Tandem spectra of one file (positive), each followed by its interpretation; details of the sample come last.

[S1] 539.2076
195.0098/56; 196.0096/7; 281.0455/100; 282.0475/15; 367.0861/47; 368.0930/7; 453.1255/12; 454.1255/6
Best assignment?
Likely CC1CC(=O)OC(C)CC(=O)OC(C)CC(=O)OC(C)CC(=O)OC(C)CC(=O)OC(C)CC(=O)O1 (C24H36O12, [M+Na]+). A better scan would help confirm this. Estimated probability 0.71. It comes off at 2.2 min.
Fragment ions: 195.0098: C3H8NaO8+
Possible structures for C24H36O12 [M+Na]+ (probability): 71% CC1CC(=O)OC(C)CC(=O)OC(C)CC(=O)OC(C)CC(=O)OC(C)CC(=O)OC(C)CC(=O)O1; 3% CCC1OC(=O)C(CC)OC(=O)C(CC)OC(=O)C(CC)OC(=O)C(CC)OC(=O)C(CC)OC1=O; 26% none of these

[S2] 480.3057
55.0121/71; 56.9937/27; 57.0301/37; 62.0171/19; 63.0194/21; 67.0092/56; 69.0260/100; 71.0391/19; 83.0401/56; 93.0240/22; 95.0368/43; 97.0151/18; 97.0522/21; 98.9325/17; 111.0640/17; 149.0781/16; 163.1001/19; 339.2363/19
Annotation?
Ion formula probably C23H47NO7P+. A better scan would help confirm this. Much of the strong signal is not assigned to this ion. It comes off at 2.3 min.

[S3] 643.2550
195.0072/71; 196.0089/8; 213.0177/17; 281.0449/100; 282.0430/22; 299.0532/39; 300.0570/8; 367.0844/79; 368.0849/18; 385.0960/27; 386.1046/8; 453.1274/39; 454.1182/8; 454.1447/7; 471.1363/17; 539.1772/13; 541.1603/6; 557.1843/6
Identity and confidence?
Likely CC(O)CC(=O)OC(C)CC(=O)OC(C)CC(=O)OC(C)CC(=O)OC(C)CC(=O)OC(C)CC(=O)OC(C)CC(=O)O (C28H44O15, [M+Na]+). A better scan would help confirm this. Estimated probability 0.75. It comes off at 2.0 min.
Fragment ions: 471.1363: C17H27O15+
Possible structures for C28H44O15 [M+Na]+ (probability): 75% CC(O)CC(=O)OC(C)CC(=O)OC(C)CC(=O)OC(C)CC(=O)OC(C)CC(=O)OC(C)CC(=O)OC(C)CC(=O)O; 25% none of these

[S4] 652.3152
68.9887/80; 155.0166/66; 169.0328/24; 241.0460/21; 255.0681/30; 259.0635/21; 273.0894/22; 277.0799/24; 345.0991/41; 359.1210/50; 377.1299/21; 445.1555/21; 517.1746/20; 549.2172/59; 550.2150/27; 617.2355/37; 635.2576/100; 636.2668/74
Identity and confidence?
Ion formula probably C29H50NO15+. Class: Carboxylic acids and derivatives. A better scan would help confirm this. Estimated probability 0.83. It comes off at 2.0 min.
Fragment ions: 550.2150: C23H36NO14+; 549.2172: C24H37O14+; 445.1555: C16H29O14+; 377.1299: C12H25O13+; 273.0894: C19H13O2+; 259.0635: C7H15O10+; 255.0681: C8H15O9+; 169.0328: C4H9O7+; 155.0166: C3H7O7+

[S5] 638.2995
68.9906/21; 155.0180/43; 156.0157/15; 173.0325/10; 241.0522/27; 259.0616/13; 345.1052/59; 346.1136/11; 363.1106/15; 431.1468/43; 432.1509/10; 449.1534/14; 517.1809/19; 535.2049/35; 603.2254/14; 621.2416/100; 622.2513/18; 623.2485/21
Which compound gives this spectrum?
The ion is C28H48NO15+. A better scan would help confirm this. It comes off at 2.0 min.

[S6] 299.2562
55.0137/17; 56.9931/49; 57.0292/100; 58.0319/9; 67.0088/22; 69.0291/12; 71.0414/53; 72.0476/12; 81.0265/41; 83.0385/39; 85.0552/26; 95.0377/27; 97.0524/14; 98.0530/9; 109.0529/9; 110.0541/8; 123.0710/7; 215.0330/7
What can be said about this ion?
Ion formula probably C18H35O3+. Much of the strong signal is not assigned to this ion. It comes off at 2.1 min.

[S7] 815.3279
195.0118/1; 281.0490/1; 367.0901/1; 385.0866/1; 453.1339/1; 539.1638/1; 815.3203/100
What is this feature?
Likely CC(O)CC(=O)OC(C)CC(=O)OC(C)CC(=O)OC(C)CC(=O)OC(C)CC(=O)OC(C)CC(=O)OC(C)CC(=O)OC(C)CC(=O)OC(C)CC(=O)O (C36H56O19, [M+Na]+). A better scan would help confirm this. Estimated probability 0.74. It comes off at 2.1 min.
Fragment ions: 815.3203: C36H56NaO19+ precursor; 539.1638: C21H31O16+
Possible structures for C36H56O19 [M+Na]+ (probability): 74% CC(O)CC(=O)OC(C)CC(=O)OC(C)CC(=O)OC(C)CC(=O)OC(C)CC(=O)OC(C)CC(=O)OC(C)CC(=O)OC(C)CC(=O)OC(C)CC(=O)O; 26% none of these

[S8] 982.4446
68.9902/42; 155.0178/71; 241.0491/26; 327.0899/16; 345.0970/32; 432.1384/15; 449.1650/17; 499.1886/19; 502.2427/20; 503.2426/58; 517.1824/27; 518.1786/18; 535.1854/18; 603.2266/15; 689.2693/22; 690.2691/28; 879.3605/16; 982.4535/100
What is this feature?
Ion formula probably C44H72NO23+. A better scan would help confirm this. Estimated probability 0.89. It comes off at 2.3 min.
Fragment ions: 982.4535: C44H72NO23+ precursor; 879.3605: C43H59O19+; 690.2691: C23H48NO22+; 449.1650: C19H29O12+; 345.0970: C18H17O7+; 327.0899: C11H19O11+; 241.0491: C14H9O4+; 155.0178: C3H7O7+

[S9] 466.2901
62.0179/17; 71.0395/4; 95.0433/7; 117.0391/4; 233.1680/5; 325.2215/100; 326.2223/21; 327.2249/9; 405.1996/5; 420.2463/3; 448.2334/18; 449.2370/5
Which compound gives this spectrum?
Ion formula probably C22H45NO7P+. A better scan would help confirm this. It comes off at 2.2 min.

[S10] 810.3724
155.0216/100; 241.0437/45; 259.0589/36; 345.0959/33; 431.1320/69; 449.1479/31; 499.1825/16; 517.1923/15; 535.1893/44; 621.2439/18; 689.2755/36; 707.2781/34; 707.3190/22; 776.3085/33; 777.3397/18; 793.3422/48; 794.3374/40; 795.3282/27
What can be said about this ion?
The ion is C36H60NO19+. A better scan would help confirm this. Estimated probability 0.90. It comes off at 2.1 min.
Fragment ions: 794.3374: C35H56NO19+; 793.3422: C36H57O19+; 707.2781: C31H47O18+; 535.1893: C19H35O17+; 517.1923: C23H33O13+; 449.1479: C15H29O15+; 431.1320: C22H23O9+; 345.0959: C18H17O7+; 259.0589: C14H11O5+

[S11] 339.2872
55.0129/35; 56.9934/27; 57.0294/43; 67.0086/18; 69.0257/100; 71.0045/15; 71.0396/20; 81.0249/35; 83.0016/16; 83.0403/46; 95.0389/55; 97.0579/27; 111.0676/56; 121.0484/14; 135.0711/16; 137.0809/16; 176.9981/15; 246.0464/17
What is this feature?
The ion is C21H39O3+. A better scan would help confirm this. Much of the strong signal is not assigned to this ion. It comes off at 2.3 min.

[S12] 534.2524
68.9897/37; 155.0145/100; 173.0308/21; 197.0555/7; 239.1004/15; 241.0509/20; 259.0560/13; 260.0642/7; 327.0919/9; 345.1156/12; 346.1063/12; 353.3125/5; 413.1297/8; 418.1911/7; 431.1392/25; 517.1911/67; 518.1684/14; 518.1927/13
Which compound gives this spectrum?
Ion formula probably C24H40NO12+. A better scan would help confirm this. It comes off at 2.3 min.

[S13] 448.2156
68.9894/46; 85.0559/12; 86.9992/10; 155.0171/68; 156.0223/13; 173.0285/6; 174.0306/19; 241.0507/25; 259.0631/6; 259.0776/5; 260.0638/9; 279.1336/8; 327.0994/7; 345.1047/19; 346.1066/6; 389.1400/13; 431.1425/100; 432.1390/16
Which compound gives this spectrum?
The ion is C20H34NO10+. A better scan would help confirm this. It comes off at 2.2 min.

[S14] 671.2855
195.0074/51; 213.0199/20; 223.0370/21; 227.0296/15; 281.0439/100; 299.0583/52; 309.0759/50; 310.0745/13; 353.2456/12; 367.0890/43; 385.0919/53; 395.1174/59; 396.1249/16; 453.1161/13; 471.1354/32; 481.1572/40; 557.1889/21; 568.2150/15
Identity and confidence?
Likely formula C30H48O15 ([M+Na]+, ion C30H48NaO15+). A better scan would help confirm this. Estimated probability 0.89. It comes off at 2.1 min.
Fragment ions: 481.1572: C19H29O14+; 471.1354: C17H27O15+; 453.1161: C15H26NaO14+; 385.0919: C11H22NaO13+; 367.0890: C13H19O12+; 227.0296: C11H8NaO4+

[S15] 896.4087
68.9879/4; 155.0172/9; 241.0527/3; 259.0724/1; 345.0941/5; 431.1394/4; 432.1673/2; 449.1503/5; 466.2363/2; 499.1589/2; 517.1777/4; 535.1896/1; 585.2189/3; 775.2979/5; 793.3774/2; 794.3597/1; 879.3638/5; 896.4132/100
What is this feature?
The ion is C40H66NO21+. A better scan would help confirm this. Estimated probability 0.91. It comes off at 2.2 min.
Fragment ions: 896.4132: C40H66NO21+ precursor; 793.3774: C37H61O18+; 535.1896: C19H35O17+; 466.2363: C31H32NO3+; 345.0941: C18H17O7+; 259.0724: C18H11O2+; 241.0527: C7H13O9+; 155.0172: C3H7O7+

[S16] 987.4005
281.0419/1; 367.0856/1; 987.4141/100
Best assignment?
Likely formula C44H68O23 ([M+Na]+, ion C44H68NaO23+). A better scan would help confirm this. Estimated probability 0.90. It comes off at 2.3 min.
Possible structures for C44H68O23 [M+Na]+ (probability): 18% CC(O)CC(=O)OC(C)CC(=O)OC(C)CC(=O)OC(C)CC(=O)OC(C)CC(=O)OC(C)CC(=O)OC(C)CC(=O)OC(C)CC(=O)OC(C)CC(=O)OC(C)CC(=O)OC(C)CC(=O)O (in silico); 82% none of these

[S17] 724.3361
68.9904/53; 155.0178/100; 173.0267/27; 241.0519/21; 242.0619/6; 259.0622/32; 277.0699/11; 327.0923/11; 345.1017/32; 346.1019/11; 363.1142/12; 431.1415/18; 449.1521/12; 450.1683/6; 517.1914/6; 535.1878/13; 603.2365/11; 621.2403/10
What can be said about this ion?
The ion is C32H54NO17+. A better scan would help confirm this. Estimated probability 0.92. It comes off at 2.0 min.
Fragment ions: 621.2403: C27H41O16+; 535.1878: C19H35O17+; 517.1914: C23H33O13+; 345.1017: C11H21O12+; 327.0923: C11H19O11+; 277.0699: C14H13O6+; 155.0178: C3H7O7+

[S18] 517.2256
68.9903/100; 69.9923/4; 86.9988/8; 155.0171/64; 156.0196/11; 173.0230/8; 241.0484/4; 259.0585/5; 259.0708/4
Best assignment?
The ion is C24H37O12+. A better scan would help confirm this. Much of the strong signal is not assigned to this ion. It comes off at 2.2 min.

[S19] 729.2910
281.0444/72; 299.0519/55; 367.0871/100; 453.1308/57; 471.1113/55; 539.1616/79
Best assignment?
Likely formula C32H50O17 ([M+Na]+, ion C32H50NaO17+). Class: Carboxylic acids and derivatives. A better scan would help confirm this. Estimated probability 0.90. It comes off at 2.0 min.
Fragment ions: 453.1308: C19H26NaO11+
Possible structures for C32H50O17 [M+Na]+ (probability): 21% CC(O)CC(=O)OC(C)CC(=O)OC(C)CC(=O)OC(C)CC(=O)OC(C)CC(=O)OC(C)CC(=O)OC(C)CC(=O)OC(C)CC(=O)O (in silico); 79% none of these

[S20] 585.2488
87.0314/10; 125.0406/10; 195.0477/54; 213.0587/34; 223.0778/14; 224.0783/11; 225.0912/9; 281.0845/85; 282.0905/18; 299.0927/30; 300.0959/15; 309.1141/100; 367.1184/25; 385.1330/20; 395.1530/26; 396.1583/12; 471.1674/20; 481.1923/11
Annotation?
Likely formula C26H42O13 ([M+Na]+, ion C26H42NaO13+). Class: Carboxylic acids and derivatives. A better scan would help confirm this. Estimated probability 0.93. It comes off at 2.0 min.
Fragment ions: 367.1184: C12H24NaO11+; 299.0927: C17H15O5+; 225.0912: C15H13O2+; 213.0587: C6H13O8+; 195.0477: C6H11O7+
Possible structures for C26H42O13 [M+Na]+ (probability): 14% CCOC(=O)CC(C)OC(=O)CC(C)OC(=O)CC(C)OC(=O)CC(C)OC(=O)CC(C)OC(=O)CC(C)O (in silico); 86% none of these

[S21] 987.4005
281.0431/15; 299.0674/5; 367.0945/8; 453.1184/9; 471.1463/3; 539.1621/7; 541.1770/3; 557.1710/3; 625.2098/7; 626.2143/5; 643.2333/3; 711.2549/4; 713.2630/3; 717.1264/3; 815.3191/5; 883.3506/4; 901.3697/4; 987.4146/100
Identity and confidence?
Likely formula C44H68O23 ([M+Na]+, ion C44H68NaO23+). A better scan would help confirm this. Estimated probability 0.90. It comes off at 2.3 min.
Possible structures for C44H68O23 [M+Na]+ (probability): 18% CC(O)CC(=O)OC(C)CC(=O)OC(C)CC(=O)OC(C)CC(=O)OC(C)CC(=O)OC(C)CC(=O)OC(C)CC(=O)OC(C)CC(=O)OC(C)CC(=O)OC(C)CC(=O)OC(C)CC(=O)O (in silico); 82% none of these

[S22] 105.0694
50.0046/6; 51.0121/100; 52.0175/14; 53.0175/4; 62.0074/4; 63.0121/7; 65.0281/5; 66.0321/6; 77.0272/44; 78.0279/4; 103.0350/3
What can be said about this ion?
Ion formula probably C8H9+. A better scan would help confirm this. Much of the strong signal is not assigned to this ion. It comes off at 2.0 min.

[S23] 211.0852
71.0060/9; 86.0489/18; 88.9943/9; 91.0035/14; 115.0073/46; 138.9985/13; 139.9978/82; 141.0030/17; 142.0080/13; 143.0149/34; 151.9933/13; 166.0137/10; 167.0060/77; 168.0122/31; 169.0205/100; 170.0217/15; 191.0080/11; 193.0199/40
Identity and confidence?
The ion is C13H11N2O+. A better scan would help confirm this. Much of the strong signal is not assigned to this ion. It comes off at 2.0 min.

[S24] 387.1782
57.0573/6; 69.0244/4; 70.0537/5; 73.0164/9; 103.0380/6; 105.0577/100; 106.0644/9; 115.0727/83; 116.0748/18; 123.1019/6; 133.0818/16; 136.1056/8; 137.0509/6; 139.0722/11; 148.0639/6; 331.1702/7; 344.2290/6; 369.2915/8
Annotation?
Ion formula probably C22H27O6+. A better scan would help confirm this. Much of the strong signal is not assigned to this ion. It comes off at 2.0 min.

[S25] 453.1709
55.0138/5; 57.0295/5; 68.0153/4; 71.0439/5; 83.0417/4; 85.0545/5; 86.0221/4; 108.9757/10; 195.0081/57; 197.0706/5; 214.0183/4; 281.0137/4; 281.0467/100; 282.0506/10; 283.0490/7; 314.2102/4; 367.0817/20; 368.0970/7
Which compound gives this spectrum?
Likely formula C20H30O10 ([M+Na]+, ion C20H30NaO10+). A better scan would help confirm this. Estimated probability 0.92. It comes off at 2.2 min.
Fragment ions: 108.9757: CHO6+; 55.0138: CH4NaO+
Possible structures for C20H30O10 [M+Na]+ (probability): 46% CC1CC(=O)OC(C)CC(=O)OC(C)CC(=O)OC(C)CC(=O)OC(C)CC(=O)O1; 3% CCC1OC(=O)C(CC)OC(=O)C(CC)OC(=O)C(CC)OC(=O)C(CC)OC1=O; 51% none of these

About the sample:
Organism or sample type: Antarctic bacteria
Instrument: Agilent QTOF
Dataset: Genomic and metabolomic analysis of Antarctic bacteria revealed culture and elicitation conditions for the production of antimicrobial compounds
Keywords: Metabolome, Antarctic, Bacteria
